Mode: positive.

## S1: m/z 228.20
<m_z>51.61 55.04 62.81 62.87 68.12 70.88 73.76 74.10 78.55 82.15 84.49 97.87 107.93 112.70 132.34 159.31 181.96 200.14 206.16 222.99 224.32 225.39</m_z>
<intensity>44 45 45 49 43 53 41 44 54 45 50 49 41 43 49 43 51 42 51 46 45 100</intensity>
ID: Ion formula C13H26NO2+; adduct and structure open. A better scan would help confirm this. RT = 15.2 min Collision energy 30.

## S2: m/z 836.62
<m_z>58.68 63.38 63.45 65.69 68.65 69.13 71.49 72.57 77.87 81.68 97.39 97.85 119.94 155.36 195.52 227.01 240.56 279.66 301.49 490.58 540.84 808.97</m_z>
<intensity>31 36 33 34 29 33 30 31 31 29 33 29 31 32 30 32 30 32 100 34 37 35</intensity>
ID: Ion formula C46H88NNaO8P+; adduct and structure open. This ion alone may not settle the call. RT = 15.1 min Collision energy 30.

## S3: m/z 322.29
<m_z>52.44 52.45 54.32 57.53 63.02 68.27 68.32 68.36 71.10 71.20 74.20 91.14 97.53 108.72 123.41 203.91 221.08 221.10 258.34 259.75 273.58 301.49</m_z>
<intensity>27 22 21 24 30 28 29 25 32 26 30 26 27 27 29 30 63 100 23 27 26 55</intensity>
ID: Ion formula C17H40NO4+; adduct and structure open. A better scan would help confirm this. RT = 15.2 min Collision energy 30.

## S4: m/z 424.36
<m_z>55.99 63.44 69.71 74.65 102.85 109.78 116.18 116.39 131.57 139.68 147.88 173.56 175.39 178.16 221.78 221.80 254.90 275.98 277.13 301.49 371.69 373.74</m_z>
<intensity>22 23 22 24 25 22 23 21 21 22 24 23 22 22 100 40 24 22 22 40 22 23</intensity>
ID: Ion formula C22H50NO6+; adduct and structure open. A better scan would help confirm this. RT = 15.4 min Collision energy 30.

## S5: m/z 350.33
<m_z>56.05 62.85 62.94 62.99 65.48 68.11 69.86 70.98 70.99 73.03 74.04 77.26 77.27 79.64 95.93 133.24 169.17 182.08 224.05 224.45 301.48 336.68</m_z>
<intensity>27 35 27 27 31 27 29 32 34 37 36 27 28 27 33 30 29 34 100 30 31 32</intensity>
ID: Ion formula C19H44NO4+; adduct and structure open. A better scan would help confirm this. RT = 15.3 min Collision energy 30.

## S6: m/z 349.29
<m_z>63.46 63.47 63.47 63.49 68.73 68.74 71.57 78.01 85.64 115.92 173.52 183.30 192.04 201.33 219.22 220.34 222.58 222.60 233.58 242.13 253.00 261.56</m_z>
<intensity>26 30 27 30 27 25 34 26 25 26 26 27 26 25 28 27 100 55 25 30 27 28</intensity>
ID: Best ion formula, uncertain: C19H41O5+. This spectrum alone may not be enough to confirm it. RT = 15.3 min Collision energy 30.

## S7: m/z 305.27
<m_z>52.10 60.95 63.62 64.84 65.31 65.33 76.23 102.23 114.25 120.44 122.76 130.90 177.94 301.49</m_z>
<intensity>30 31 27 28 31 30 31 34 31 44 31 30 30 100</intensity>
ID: Ion formula C17H37O4+; adduct and structure open. This ion alone may not settle the call. RT = 15.1 min Collision energy 30.

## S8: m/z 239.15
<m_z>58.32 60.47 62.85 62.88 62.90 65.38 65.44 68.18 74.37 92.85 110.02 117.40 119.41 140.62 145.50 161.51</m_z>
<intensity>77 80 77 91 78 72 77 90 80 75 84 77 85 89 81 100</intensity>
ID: Ion formula C10H23O6+; adduct and structure open. A better scan would help confirm this. The spectrum may be mixed. RT = 15.3 min Collision energy 30.

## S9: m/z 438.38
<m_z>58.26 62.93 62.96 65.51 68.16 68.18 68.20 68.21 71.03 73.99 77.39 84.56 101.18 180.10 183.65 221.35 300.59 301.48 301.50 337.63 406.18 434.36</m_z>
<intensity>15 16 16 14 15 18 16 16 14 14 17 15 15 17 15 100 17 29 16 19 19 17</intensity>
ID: Ion formula C23H52NO6+; adduct and structure open. A better scan would help confirm this. RT = 15.4 min Collision energy 30.

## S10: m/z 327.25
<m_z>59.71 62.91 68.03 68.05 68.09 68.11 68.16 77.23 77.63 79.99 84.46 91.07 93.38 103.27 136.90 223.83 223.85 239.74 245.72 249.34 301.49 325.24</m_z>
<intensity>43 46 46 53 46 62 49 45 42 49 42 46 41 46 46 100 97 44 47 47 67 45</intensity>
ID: Ion formula C17H36NaO4+; adduct and structure open. This ion alone may not settle the call. RT = 15.1 min Collision energy 30.

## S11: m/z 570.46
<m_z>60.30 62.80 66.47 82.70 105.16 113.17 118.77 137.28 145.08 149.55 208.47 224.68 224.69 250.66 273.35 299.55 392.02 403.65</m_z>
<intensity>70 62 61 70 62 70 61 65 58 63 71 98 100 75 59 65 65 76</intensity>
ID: Ion formula C29H64NO9+; adduct and structure open. A better scan would help confirm this. RT = 15.3 min Collision energy 30.

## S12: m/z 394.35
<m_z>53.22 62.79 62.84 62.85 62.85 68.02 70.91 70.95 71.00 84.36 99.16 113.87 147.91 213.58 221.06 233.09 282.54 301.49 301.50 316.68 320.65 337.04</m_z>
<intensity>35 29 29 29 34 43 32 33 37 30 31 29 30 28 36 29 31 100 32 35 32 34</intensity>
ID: Ion formula C21H48NO5+; adduct and structure open. A better scan would help confirm this. RT = 15.5 min Collision energy 30.

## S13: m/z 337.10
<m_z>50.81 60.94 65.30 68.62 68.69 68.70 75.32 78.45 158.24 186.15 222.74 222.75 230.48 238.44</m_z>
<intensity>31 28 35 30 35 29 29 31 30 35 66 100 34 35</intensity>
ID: Best ion formula, uncertain: C18H18NaO5+. This ion alone may not settle the call. RT = 15.1 min Collision energy 30.

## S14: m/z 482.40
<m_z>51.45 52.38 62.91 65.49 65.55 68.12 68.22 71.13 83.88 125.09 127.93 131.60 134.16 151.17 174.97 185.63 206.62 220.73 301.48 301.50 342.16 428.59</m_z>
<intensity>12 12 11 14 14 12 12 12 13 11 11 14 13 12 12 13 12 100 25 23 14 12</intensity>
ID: Ion formula C25H56NO7+; adduct and structure open. A better scan would help confirm this. RT = 15.4 min Collision energy 30.

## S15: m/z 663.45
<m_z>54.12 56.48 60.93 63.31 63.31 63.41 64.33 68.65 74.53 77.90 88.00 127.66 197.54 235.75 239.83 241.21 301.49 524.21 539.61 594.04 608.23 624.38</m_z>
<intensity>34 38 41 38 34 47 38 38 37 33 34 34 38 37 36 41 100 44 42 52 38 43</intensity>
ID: Best ion formula, uncertain: C42H64O4P+. A better scan would help confirm this. RT = 15.0 min Collision energy 30.

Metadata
Acquired on: Thermo Q Exactive HF-X Orbitrap
Method: reversed phase C30, polarity switching
Run type: pooled QC
Run details: material: Blood (plasma); chromatography: Reversed phase; Thermo Accucore C30 (150 x 2.1 mm, 2.6 µm); sample source: Plasma VLDL Fraction; sec fraction: QC Pool
Project: Lipidomics characterization from plasma VLDL fractions isolated from human PNPLA3 wild type and human PNPLA3(I148M) knock in mice.
Repository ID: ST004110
